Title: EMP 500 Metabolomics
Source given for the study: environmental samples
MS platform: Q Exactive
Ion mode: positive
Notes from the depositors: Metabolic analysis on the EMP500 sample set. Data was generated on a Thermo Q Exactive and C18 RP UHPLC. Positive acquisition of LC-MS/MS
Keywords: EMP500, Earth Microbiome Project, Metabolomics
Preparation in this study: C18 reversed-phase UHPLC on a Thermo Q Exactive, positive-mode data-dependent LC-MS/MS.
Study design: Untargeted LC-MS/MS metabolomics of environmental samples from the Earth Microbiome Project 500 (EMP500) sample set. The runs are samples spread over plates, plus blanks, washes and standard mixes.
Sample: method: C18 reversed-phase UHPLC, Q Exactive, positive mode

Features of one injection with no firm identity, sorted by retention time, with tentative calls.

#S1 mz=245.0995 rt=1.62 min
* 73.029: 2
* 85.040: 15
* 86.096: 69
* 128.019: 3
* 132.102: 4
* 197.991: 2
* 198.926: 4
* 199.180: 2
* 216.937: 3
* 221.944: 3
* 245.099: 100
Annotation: By mass alone: 86.096 C5H12N+, 85.040 C3H5N2O+. Often a marker: 86.096 (leucine or isoleucine immonium); isomers are possible.

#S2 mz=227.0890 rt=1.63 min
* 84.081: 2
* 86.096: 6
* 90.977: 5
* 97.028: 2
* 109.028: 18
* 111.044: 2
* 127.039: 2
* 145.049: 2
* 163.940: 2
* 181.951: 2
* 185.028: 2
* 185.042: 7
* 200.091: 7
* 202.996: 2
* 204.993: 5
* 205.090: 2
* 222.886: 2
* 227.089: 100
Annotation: Losses from the precursor: C3H6 to 185.042. By mass alone: 145.049 C6H9O4+, 84.081 C5H10N+.

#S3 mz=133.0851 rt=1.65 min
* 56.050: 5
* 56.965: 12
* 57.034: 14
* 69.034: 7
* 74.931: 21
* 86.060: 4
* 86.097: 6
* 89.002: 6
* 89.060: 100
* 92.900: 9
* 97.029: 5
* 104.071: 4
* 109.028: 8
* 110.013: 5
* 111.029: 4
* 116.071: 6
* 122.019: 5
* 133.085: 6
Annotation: By mass alone: 89.060 C4H9O2+, 57.034 C3H5O+. Often a marker: 89.060 (polyethylene glycol unit); isomers are possible.

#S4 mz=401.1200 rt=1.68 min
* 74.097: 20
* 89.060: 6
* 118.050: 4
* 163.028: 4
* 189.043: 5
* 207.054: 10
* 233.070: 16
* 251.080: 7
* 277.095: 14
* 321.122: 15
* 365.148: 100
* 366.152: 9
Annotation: By mass alone: 89.060 C4H9O2+, 74.097 C4H12N+.

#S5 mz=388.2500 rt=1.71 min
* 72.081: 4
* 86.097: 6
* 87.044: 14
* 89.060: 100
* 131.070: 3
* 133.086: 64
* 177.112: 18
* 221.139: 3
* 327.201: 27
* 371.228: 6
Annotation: By mass alone: 89.060 C4H9O2+, 87.044 C4H7O2+, 86.097 C5H12N+. Often a marker: 89.060 (polyethylene glycol unit); isomers are possible. Ranked ion formulas (unconfirmed): C20H38NO4S+, score 0.12.

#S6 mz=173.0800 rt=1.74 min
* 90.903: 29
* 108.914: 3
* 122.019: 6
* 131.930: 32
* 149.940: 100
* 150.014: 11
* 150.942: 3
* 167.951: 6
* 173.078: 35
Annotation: Best ion formula, uncertain: C8H13O4+. A better scan would help confirm this. Much of the strong signal is not assigned to this ion.

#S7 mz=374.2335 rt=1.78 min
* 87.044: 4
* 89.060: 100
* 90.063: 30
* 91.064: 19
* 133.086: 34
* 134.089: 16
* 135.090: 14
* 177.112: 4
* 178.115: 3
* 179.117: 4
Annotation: By mass alone: 89.060 C4H9O2+. Often a marker: 89.060 (polyethylene glycol unit); isomers are possible.

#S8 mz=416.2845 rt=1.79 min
* 87.044: 4
* 89.060: 100 (C4H9O2+)
* 133.086: 79
* 177.112: 25
* 221.138: 4
* 283.175: 3
* 327.201: 3
* 371.228: 31 (C16H35O9+ (loss of C2H7N))
* 416.285: 5 (C18H42NO9+ (precursor))
Annotation: Likely formula C18H38O9 ([M+NH4]+, ion C18H42NO9+). Confidence 0.84.
Structure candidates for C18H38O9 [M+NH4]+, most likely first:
- 3,6,9,12,15,18,21,24-octaoxahexacosan-1-ol, CCOCCOCCOCCOCCOCCOCCOCCOCCO, p=0.41
- other, p=0.59

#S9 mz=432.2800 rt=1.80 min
* 87.044: 4
* 89.060: 100 (C4H9O2+ (piece *CCOCCO))
* 133.086: 63
* 177.112: 19
* 371.228: 22 (C16H35O9+ (piece *OCCOCCOCCOCCOCCOCCOCCOCCO))
Annotation: Likely Nonaethylene glycol, OCCOCCOCCOCCOCCOCCOCCOCCOCCO (C18H38O10, [M+NH4]+). Confidence 0.86.
Structure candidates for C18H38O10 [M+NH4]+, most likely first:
- Nonaethylene glycol, OCCOCCOCCOCCOCCOCCOCCOCCOCCO, p=0.86
- other, p=0.14

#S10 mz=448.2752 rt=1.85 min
* 70.065: 3
* 73.029: 5 (C3H5O2+)
* 73.065: 4
* 87.044: 100 (C4H7O2+)
* 89.060: 28 (C4H9O2+)
* 95.049: 4 (C6H7O+)
* 113.060: 13 (C6H9O2+)
* 131.070: 18 (C6H11O3+)
* 133.086: 16
* 157.086: 4
* 175.097: 6 (C8H15O4+)
* 177.112: 5
* 219.123: 6 (C10H19O5+)
* 395.228: 5 (C18H35O9+ (loss of 2 H2O + NH3))
Annotation: Best ion formula, uncertain: C18H42NO11+. Confidence 0.66.

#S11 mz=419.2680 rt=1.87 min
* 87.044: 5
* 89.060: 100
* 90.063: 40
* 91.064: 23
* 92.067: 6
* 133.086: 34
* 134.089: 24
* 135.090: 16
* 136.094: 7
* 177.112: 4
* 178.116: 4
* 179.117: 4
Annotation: Likely formula C17H36O10 ([M+NH4]+, ion C17H40NO10+). The selected precursor is its M+1 isotope peak. Confidence 0.71.

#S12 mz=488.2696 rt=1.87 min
* 72.081: 7 (C4H10N+)
* 73.029: 7 (C3H5O2+)
* 74.097: 100 (C4H12N+)
* 87.044: 11 (C4H7O2+)
* 89.060: 50 (C4H9O2+)
* 118.050: 28 (C4H8NO3+)
* 133.086: 26
* 163.028: 5
* 177.112: 7
* 189.043: 5
* 207.054: 9
* 231.100: 8
* 233.070: 22
* 251.080: 11
* 277.095: 14
* 409.174: 8
* 453.201: 63
* 488.271: 5 (C20H42NO12+ (precursor))
Annotation: Best ion formula, uncertain: C20H42NO12+. Confidence 0.78.

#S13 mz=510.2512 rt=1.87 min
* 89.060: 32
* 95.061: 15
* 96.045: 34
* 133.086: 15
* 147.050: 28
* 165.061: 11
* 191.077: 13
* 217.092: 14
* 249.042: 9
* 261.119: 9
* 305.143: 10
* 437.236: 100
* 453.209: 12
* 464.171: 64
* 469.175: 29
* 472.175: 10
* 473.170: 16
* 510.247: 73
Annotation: By mass alone: 96.045 C5H6NO+, 95.061 C5H7N2+, 89.060 C4H9O2+. Often a marker: 89.060 (polyethylene glycol unit); isomers are possible.

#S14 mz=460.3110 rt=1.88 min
* 87.044: 5 (C4H7O2+)
* 89.060: 100 (C4H9O2+)
* 133.086: 75
* 177.112: 22
* 221.138: 4 (C10H21O5+)
* 415.254: 19 (C18H39O10+ (loss of C2H7N))
* 460.312: 6 (C20H46NO10+ (precursor))
Annotation: Tentatively PEG-10EO, CCOCCOCCOCCOCCOCCOCCOCCOCCOCCO (C20H42O10, [M+NH4]+). Confidence 0.55.
Structure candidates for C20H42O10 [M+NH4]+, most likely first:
- PEG-10EO, CCOCCOCCOCCOCCOCCOCCOCCOCCOCCO, p=0.55
- other, p=0.45

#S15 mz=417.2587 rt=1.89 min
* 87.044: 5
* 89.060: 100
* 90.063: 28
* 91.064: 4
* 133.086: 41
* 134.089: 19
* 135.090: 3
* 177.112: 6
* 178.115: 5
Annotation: Likely Nonaethylene glycol, OCCOCCOCCOCCOCCOCCOCCOCCOCCO (C18H38O10, [M+H]+). The selected precursor is its M+2 isotope peak. Confidence 0.79.

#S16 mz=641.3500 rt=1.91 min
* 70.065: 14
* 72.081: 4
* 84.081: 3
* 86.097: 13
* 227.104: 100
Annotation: By mass alone: 86.097 C5H12N+, 70.065 C4H8N+.

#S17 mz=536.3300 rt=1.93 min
* 73.029: 6 (C3H5O2+)
* 87.044: 100 (C4H7O2+)
* 89.060: 41 (C4H9O2+)
* 95.049: 6 (C6H7O+)
* 113.060: 20 (C6H9O2+)
* 122.081: 12
* 131.070: 14 (C6H11O3+)
* 133.086: 21
* 175.097: 5 (C8H15O4+)
* 177.112: 6
* 189.043: 5
* 207.054: 9
* 233.070: 16
* 251.080: 6
* 277.096: 12
* 497.226: 31
* 498.231: 23
* 499.230: 10
Annotation: Likely formula C22H46O13 ([M+NH4]+, ion C22H50NO13+). Confidence 0.79.

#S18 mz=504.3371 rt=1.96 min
* 87.044: 7 (C4H7O2+)
* 89.060: 100 (C4H9O2+)
* 131.070: 3
* 133.086: 72
* 177.112: 22
* 221.138: 3
* 459.280: 10 (C20H43O11+ (loss of C2H7N))
* 504.337: 4 (C22H50NO11+ (precursor))
Annotation: Tentatively CCOCCOCCOCCOCCOCCOCCOCCOCCOCCOCCO (C22H46O11, [M+NH4]+). Likely class: Organooxygen compounds. Confidence 0.64.
Structure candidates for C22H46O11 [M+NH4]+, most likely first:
- CCOCCOCCOCCOCCOCCOCCOCCOCCOCCOCCO, p=0.64
- OCCOCCOCCOCCOCCCCOCCOCCOCCOCCOCCO, p=0.03
- other, p=0.33

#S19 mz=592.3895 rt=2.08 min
* 87.044: 11 (C4H7O2+)
* 89.060: 100 (C4H9O2+)
* 131.070: 4
* 133.086: 68
* 177.112: 18
Annotation: Likely formula C26H54O13 ([M+NH4]+, ion C26H58NO13+). Confidence 0.77.
Structure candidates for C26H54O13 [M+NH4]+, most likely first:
- CCOCCOCCOCCOCCOCCOCCOCCOCCOCCOCCOCCOCCO, p=0.43
- OCCOCCOCCOCCOCCOCCCCOCCOCCOCCOCCOCCOCCO, p=0.05
- other, p=0.52

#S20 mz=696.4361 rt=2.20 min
* 87.044: 17 (C4H7O2+)
* 89.060: 100 (C4H9O2+ (piece *CCOCCO))
* 131.070: 3
* 133.086: 43
* 177.112: 8
Annotation: Likely HO-PEG15-OH, OCCOCCOCCOCCOCCOCCOCCOCCOCCOCCOCCOCCOCCOCCOCCO (C30H62O16, [M+NH4]+). Confidence 0.89.
Structure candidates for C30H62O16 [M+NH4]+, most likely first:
- HO-PEG15-OH, OCCOCCOCCOCCOCCOCCOCCOCCOCCOCCOCCOCCOCCOCCOCCO, p=0.89
- other, p=0.11

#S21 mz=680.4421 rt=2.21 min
* 87.044: 19 (C4H7O2+)
* 89.060: 100 (C4H9O2+)
* 90.063: 6
* 131.070: 4
* 133.086: 43
* 134.089: 4
* 177.112: 6
Annotation: Likely formula C30H62O15 ([M+NH4]+, ion C30H66NO15+). Likely class: Organooxygen compounds. Confidence 0.87.
Structure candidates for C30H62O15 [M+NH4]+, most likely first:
- CCOCCOCCOCCOCCOCCOCCOCCOCCOCCOCCOCCOCCOCCOCCO, p=0.43
- OCCOCCOCCOCCOCCOCCOCCCCOCCOCCOCCOCCOCCOCCOCCO, p=0.17
- other, p=0.40

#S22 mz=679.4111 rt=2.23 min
* 87.044: 17 (C4H7O2+)
* 89.060: 100 (C4H9O2+ (piece *CCOCCO))
* 131.070: 5 (C6H11O3+)
* 133.086: 52
* 177.112: 10
Annotation: Likely HO-PEG15-OH, OCCOCCOCCOCCOCCOCCOCCOCCOCCOCCOCCOCCOCCOCCOCCO (C30H62O16, [M+H]+). Likely class: Organooxygen compounds. Confidence 0.86.
Structure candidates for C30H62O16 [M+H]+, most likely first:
- HO-PEG15-OH, OCCOCCOCCOCCOCCOCCOCCOCCOCCOCCOCCOCCOCCOCCOCCO, p=0.86
- other, p=0.14

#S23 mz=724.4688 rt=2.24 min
* 87.044: 19 (C4H7O2+)
* 89.060: 100 (C4H9O2+)
* 90.063: 4
* 131.070: 5 (C6H11O3+)
* 133.086: 51
* 134.089: 3
* 177.112: 11
Annotation: Best ion formula, uncertain: C32H70NO16+. Confidence 0.59.
Structure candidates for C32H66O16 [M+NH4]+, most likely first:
- OCCOCCOCCOCCOCCOCCOCCOCCCCOCCOCCOCCOCCOCCOCCOCCO (in silico), p=0.11
- CCOCCOCCOCCOCCOCCOCCOCCOCCOCCOCCOCCOCCOCCOCCOCCO, p=0.04
- other, p=0.85

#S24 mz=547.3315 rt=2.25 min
* 87.044: 12 (C4H7O2+)
* 89.060: 100 (C4H9O2+ (piece *CCOCCO))
* 133.086: 51
* 177.112: 10
Annotation: Likely dodecaethylene glycol, OCCOCCOCCOCCOCCOCCOCCOCCOCCOCCOCCOCCO (C24H50O13, [M+H]+). Confidence 0.84.
Structure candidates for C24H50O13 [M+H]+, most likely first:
- dodecaethylene glycol, OCCOCCOCCOCCOCCOCCOCCOCCOCCOCCOCCOCCO, p=0.84
- other, p=0.16

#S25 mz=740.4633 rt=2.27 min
* 87.044: 18 (C4H7O2+)
* 89.060: 100 (C4H9O2+ (piece *CCOCCO))
* 131.070: 5 (C6H11O3+)
* 133.086: 53
* 175.096: 3
* 177.112: 13
Annotation: Likely HO-PEG16-OH, OCCOCCOCCOCCOCCOCCOCCOCCOCCOCCOCCOCCOCCOCCOCCOCCO (C32H66O17, [M+NH4]+). Confidence 0.84.
Structure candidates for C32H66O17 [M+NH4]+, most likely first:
- HO-PEG16-OH, OCCOCCOCCOCCOCCOCCOCCOCCOCCOCCOCCOCCOCCOCCOCCOCCO, p=0.84
- other, p=0.16
